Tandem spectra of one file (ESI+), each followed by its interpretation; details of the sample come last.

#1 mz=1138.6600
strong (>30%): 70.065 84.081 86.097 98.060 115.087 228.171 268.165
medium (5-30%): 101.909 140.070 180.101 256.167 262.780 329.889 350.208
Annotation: Tentative composition C57H89N10O14+. What was isolated is the M+1 isotope of that ion. Estimated probability 0.75. RT 9.4 min.

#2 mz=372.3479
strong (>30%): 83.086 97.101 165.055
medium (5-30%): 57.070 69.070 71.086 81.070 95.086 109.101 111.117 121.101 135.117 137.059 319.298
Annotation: The ion is C22H46NO3+. Estimated probability 0.99. RT 12.6 min.
Assigned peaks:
57.070: C4H9+
69.070: C5H9+
71.086: C5H11+
81.070: C6H9+
83.086: C6H11+
95.086: C7H11+
97.101: C7H13+
109.101: C8H13+
111.117: C8H15+
121.101: C9H13+
135.117: C10H15+
319.298: C22H39O+

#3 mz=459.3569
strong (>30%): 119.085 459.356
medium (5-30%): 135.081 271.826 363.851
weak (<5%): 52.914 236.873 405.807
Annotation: Candidate ion formulas, none certain: C28H47N2O3+ (score 0.10, explains 52%). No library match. RT 12.5 min.

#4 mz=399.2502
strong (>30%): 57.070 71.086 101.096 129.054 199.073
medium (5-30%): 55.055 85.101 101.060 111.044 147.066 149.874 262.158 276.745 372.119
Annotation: Candidate ion formulas, none certain: C18H40O7P+ (score 0.42, explains 79%). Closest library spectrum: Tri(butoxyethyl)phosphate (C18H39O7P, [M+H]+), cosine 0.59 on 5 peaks; too weak to name it. RT 13.5 min.

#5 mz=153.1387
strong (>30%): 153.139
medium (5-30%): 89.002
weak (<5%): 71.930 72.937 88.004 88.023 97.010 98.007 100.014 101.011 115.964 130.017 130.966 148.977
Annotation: The ion is C9H17N2+. A better scan would help confirm this. RT 10.1 min.

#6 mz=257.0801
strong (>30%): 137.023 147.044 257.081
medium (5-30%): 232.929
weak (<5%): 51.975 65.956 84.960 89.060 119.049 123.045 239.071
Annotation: [M+H]+ of C15H12O4; probably isoliquiritigenin, O=C(C=Cc1ccc(O)cc1)c1ccc(O)cc1O or a near isomer. Likely class: Linear 1,3-diarylpropanoids. Estimated probability 0.85. RT 12.3 min.
Assigned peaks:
119.049: C8H7O+
123.045: C7H7O2+
137.023: C7H5O3+
147.044: C9H7O2+
239.071: C15H11O3+
257.081: C15H13O4+ (precursor)
Possible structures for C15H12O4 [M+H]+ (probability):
isoliquiritigenin, O=C(C=Cc1ccc(O)cc1)c1ccc(O)cc1O 0.21
Liquiritigenin, O=C1CC(c2ccc(O)cc2)Oc2cc(O)ccc21 0.12
none of these 0.67

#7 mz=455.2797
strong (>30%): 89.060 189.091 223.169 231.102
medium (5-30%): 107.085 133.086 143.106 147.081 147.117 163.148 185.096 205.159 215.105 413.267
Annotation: Likely formula C28H38O5 ([M+H]+, ion C28H39O5+). Estimated probability 0.78. RT 12.4 min.
Assigned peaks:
107.085: C8H11+
143.106: C8H15O2+
147.081: C10H11O+
147.117: C11H15+
163.148: C12H19+
185.096: C13H13O+
189.091: C12H13O2+
205.159: C14H21O+
223.169: C14H23O2+
231.102: C14H15O3+
413.267: C26H37O4+
Possible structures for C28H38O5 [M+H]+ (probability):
COc1cc(C)c2c(c1)C=CC(C)(CC(=O)C=C(C)CCCC(C)C(O)C(=O)C=C(C)C)O2 0.08
COc1cc(C)c2c(c1)C=CC(C)(CC(=O)CC1(C)CCCC1(C)C(=O)C=CC(C)(C)O)O2 0.07
none of these 0.85

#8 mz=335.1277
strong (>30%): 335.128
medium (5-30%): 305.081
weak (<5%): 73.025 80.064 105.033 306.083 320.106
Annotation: [M+H]+ of C21H18O4; probably Isopongaflavone, COc1cc2c(c3oc(-c4ccccc4)cc(=O)c13)C=CC(C)(C)O2 or a near isomer. Estimated probability 0.71. RT 10.3 min.
Assigned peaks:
105.033: C7H5O+
305.081: C19H13O4+
335.128: C21H19O4+ (precursor)

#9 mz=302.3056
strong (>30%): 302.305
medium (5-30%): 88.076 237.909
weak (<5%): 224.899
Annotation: Tentative composition C18H40NO2+. RT 9.2 min.

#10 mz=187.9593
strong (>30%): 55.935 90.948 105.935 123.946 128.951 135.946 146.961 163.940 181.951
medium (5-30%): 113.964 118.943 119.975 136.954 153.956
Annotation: Likely inorganic or metal-containing ion. Estimated probability 0.80. RT 9.3 min.

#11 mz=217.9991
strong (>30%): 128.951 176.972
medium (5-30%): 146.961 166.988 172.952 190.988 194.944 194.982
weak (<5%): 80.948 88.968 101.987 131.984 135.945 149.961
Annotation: Likely inorganic or metal-containing ion. Estimated probability 0.80. RT 8.8 min.

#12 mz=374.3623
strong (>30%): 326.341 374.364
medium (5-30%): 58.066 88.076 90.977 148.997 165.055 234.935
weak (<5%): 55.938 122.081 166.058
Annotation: No confident formula. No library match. RT 12.4 min.

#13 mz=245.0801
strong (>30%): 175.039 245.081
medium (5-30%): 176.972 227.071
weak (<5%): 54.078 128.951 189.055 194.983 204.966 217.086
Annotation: Tentative composition C14H13O4+. A better scan would help confirm this. Estimated probability 0.83. RT 11.4 min.
Assigned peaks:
175.039: C10H7O3+
189.055: C11H9O3+
217.086: C13H13O3+
227.071: C14H11O3+
245.081: C14H13O4+ (precursor)

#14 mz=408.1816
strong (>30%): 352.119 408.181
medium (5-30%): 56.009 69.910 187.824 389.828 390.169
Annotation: Likely formula C24H25NO5 ([M+H]+, ion C24H26NO5+). A better scan would help confirm this. Estimated probability 0.83. RT 9.3 min.
Assigned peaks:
352.119: C20H18NO5+
390.169: C24H24NO4+
408.181: C24H26NO5+ (precursor)

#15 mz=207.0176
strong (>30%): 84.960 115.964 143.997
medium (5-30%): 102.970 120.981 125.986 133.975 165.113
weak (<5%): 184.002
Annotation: Likely inorganic or metal-containing ion. Estimated probability 0.80. RT 11.6 min.

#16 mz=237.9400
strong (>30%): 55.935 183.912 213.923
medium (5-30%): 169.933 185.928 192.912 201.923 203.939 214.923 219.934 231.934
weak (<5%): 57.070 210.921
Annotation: Likely inorganic or metal-containing ion. Estimated probability 0.80. RT 11.8 min.

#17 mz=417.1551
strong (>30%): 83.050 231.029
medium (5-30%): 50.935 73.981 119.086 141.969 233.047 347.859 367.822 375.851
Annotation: Tentatively CC=C(C)C(=O)OC(COc1c2occc2c(OC)c2ccc(=O)oc12)C(C)(C)O or a related isomer (C22H24O8, [M+H]+). Estimated probability 0.67. RT 9.1 min.
Assigned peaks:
83.050: C5H7O+
119.086: C9H11+
231.029: C12H7O5+
Possible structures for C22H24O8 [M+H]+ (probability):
CC=C(C)C(=O)OC(COc1c2occc2c(OC)c2ccc(=O)oc12)C(C)(C)O 0.18
7H-Furo[3,2-g][1]benzopyran, 2-butenoic acid deriv., CC=C(C)C(=O)OC(COc1c2ccoc2c(OC)c2oc(=O)ccc12)C(C)(C)O 0.14
none of these 0.68

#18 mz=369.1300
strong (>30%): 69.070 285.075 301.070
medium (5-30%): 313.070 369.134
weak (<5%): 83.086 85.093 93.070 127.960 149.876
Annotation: Candidate ion formulas, none certain: C19H22NaO6+ (score 0.19, explains 85%). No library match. RT 10.1 min.

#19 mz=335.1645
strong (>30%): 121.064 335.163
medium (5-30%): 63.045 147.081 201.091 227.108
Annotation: Likely formula C22H22O3 ([M+H]+, ion C22H23O3+). A better scan would help confirm this. Estimated probability 0.88. RT 11.7 min.
Assigned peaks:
63.045: C2H7O2+
121.064: C8H9O+
147.081: C10H11O+
201.091: C13H13O2+
227.108: C15H15O2+
335.163: C22H23O3+ (precursor)
Possible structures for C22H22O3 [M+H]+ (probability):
COc1ccc(C=CC2=CC(=O)CC(c3ccc(OC)cc3)C2)cc1 (in silico) 0.12
2,3-bis[(4-methoxyphenyl)methylidene]cyclohexan-1-one, COc1ccc(C=C2CCCC(=O)C2=Cc2ccc(OC)cc2)cc1 0.11
2,6-bis[(4-methoxyphenyl)methylidene]cyclohexan-1-one, COc1ccc(C=C2CCCC(=Cc3ccc(OC)cc3)C2=O)cc1 0.07
none of these 0.70

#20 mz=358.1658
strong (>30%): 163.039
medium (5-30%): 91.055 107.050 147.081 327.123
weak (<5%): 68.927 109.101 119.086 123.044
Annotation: Likely formula C20H20O5 ([M+NH4]+, ion C20H24NO5+). Estimated probability 0.82. RT 8.3 min.
Assigned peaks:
91.055: C7H7+
107.050: C7H7O+
109.101: C8H13+
119.086: C9H11+
123.044: C7H7O2+
147.081: C10H11O+
163.039: C9H7O3+
327.123: C19H19O5+
Possible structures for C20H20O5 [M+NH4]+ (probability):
C=C1CC(CCC(C)=CCOc2ccc3ccc(=O)oc3c2)OC1=O 0.11
none of these 0.89

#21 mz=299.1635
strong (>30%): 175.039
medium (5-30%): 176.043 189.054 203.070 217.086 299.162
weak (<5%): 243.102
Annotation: Tentatively 8-geranylumbelliferone, CC(C)=CCCC(C)=CCc1c(O)ccc2ccc(=O)oc12 or a related isomer (C19H22O3, [M+H]+). Estimated probability 0.56. RT 11.2 min.
Assigned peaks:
175.039: C10H7O3+
189.054: C11H9O3+
203.070: C12H11O3+
217.086: C13H13O3+
299.162: C19H23O3+ (precursor)
Possible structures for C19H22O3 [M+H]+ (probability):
ostruthin, CC(C)=CCCC(C)=CCc1cc2ccc(=O)oc2cc1O 0.27
8-geranylumbelliferone, CC(C)=CCCC(C)=CCc1c(O)ccc2ccc(=O)oc12 0.20
none of these 0.53

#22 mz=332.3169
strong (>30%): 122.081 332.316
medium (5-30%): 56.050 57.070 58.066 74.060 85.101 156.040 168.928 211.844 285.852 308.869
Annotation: Tentative composition C19H42NO3+. A better scan would help confirm this. Estimated probability 0.88. RT 9.7 min.
Assigned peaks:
56.050: C3H6N+
57.070: C4H9+
58.066: C3H8N+
74.060: C3H8NO+
85.101: C6H13+
122.081: C4H12NO3+
332.316: C19H42NO3+ (precursor)
Possible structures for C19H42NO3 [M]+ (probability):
CCCCCCCCCCCCCCC[N+](O)(CCO)CCO (in silico) 0.12
none of these 0.88

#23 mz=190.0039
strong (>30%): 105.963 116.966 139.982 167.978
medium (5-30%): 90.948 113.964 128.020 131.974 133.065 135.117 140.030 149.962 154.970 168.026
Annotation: Likely inorganic or metal-containing ion. Estimated probability 0.80. RT 9.4 min.

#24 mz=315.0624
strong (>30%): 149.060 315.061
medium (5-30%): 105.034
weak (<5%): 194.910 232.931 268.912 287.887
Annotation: The ion is C18H12NaO4+. This ion alone may not settle the call. RT 10.2 min.

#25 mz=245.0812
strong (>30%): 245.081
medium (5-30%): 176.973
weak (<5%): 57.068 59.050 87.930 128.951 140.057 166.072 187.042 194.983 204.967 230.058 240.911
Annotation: The ion is C14H13O4+. A better scan would help confirm this. RT 9.3 min.

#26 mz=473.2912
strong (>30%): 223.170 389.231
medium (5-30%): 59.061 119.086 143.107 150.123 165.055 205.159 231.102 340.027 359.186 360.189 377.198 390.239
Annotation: Likely formula C28H40O6 ([M+H]+, ion C28H41O6+). Estimated probability 0.76. RT 12.4 min.
Assigned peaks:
119.086: C9H11+
143.107: C8H15O2+
165.055: C9H9O3+
205.159: C14H21O+
223.170: C14H23O2+
231.102: C14H15O3+
359.186: C21H27O5+
377.198: C21H29O6+
389.231: C23H33O5+
390.239: C23H34O5+•
Possible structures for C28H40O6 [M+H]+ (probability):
Cochlioquinone b, CCC(C)C(=O)C(C)C1=CC(=O)C2=C(OC3(C)CCC4OC(C(C)(C)O)CCC4(C)C3C2)C1=O 0.30
CCC(C)C(=O)C(C)C1=CC(=O)C2=C(OC3(C)CCC4OC(C)(C)C(O)CCC4(C)C3C2)C1=O 0.08
none of these 0.62

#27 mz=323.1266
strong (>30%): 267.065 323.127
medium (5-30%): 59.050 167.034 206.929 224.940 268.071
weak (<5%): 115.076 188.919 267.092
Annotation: Tentative composition C20H19O4+. Estimated probability 0.78. RT 8.4 min.
Assigned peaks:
59.050: C3H7O+
115.076: C6H11O2+
167.034: C8H7O4+
267.065: C16H11O4+
323.127: C20H19O4+ (precursor)

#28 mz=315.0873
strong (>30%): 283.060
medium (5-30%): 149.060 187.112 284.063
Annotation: Candidate ion formulas, none certain: C17H15O6+ (score 0.60, explains 70%). If right, neutral C17H14O6, [M+H]+. If C17H15O6+: main product ions: 283.060 C16H11O5+, 149.060 C9H9O2+. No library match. RT 10.8 min.

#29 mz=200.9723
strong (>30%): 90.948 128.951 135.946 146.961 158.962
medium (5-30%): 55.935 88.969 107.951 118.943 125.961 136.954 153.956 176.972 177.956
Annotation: Likely inorganic or metal-containing ion. Estimated probability 0.80. RT 8.3 min.

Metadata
Instrument: Q-Exactive plus
Study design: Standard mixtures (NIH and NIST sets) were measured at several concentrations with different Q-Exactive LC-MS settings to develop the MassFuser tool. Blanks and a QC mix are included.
Dose: concentration level 3
Run type: standard
Method: MS1 resolution 17K, TOP8
Material: NIH standard mixture
Title: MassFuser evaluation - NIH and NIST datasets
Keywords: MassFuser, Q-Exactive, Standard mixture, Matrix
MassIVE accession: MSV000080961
